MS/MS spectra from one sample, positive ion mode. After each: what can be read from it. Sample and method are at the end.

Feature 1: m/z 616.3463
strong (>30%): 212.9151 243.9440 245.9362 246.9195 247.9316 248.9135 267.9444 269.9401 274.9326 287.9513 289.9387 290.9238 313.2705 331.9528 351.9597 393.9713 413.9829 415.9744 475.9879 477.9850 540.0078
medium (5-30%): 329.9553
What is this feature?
Composition C27H55NO12P+; not identified further. This scan alone may not settle the call. Some main peaks are unassigned, so the spectrum may be mixed. Retention 5.5 min.

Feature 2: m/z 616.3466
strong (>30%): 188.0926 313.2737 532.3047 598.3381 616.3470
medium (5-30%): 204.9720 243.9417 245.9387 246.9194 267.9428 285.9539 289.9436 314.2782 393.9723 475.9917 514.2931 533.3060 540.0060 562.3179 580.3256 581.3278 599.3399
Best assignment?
Best ion formula, uncertain: C27H55NO12P+. This scan alone may not settle the call. Retention 5.6 min.

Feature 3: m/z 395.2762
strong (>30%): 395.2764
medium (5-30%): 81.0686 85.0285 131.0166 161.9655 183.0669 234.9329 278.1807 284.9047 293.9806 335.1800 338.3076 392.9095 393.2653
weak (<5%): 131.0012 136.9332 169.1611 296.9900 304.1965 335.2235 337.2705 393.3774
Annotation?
Best ion formula, uncertain: C21H40NaO5+. Another ion of the same compound would help confirm this. Retention 5.6 min.

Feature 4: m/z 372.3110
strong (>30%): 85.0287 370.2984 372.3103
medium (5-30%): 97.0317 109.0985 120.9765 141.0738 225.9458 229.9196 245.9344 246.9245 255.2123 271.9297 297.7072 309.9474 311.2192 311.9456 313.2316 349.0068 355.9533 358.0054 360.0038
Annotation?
Best ion formula, uncertain: C21H42NO4+. Retention 5.5 min.

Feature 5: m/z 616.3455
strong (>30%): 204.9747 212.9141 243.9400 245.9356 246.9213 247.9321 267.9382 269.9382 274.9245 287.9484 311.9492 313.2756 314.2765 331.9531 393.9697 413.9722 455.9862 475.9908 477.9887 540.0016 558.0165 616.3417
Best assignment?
Composition C27H55NO12P+; not identified further. This scan alone may not settle the call. Some main peaks are unassigned, so the spectrum may be mixed. Retention 5.5 min.

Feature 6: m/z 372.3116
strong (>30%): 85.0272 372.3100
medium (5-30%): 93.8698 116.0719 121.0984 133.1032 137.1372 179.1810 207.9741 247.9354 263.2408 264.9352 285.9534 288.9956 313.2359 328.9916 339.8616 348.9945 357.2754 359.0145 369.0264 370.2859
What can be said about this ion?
Composition C21H42NO4+; not identified further. This scan alone may not settle the call. Retention 5.6 min.

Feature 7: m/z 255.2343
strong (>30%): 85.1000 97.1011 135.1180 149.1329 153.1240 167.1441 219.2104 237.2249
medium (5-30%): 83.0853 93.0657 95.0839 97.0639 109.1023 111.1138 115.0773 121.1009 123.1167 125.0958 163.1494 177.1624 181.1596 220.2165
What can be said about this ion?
Unassigned. Retention 5.7 min.

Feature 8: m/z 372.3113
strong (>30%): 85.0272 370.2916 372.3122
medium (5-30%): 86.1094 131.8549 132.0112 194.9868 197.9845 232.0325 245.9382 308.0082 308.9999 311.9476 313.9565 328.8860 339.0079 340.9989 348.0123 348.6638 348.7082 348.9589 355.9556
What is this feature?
Best ion formula, uncertain: C21H42NO4+. Some main peaks are unassigned, so the spectrum may be mixed. Retention 5.5 min.

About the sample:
Species: Homo sapiens
Mass spectrometer: impact
Study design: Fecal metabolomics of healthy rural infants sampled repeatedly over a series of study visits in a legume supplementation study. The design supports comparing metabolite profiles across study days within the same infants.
Clinical group: healthy
Material: feces
Method: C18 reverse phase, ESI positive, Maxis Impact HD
Extract: ethanol-water (9:1)
Time: day 24
Study: Malawi Legume Study
